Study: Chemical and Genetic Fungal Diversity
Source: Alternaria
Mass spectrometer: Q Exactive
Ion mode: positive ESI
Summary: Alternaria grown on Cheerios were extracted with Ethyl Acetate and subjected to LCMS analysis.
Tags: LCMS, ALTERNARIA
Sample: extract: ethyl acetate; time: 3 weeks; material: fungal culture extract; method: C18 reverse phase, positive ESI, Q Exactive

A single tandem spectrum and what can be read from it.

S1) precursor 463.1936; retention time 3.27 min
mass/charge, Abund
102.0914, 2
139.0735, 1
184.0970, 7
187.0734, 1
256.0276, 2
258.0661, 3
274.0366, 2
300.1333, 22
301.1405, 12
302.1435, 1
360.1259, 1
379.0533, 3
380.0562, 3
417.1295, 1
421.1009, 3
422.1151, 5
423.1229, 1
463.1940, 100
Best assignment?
Precursor loses C6H10O5 to 301.1405. Low-mass fragments fit 102.0914 C5H12NO+.
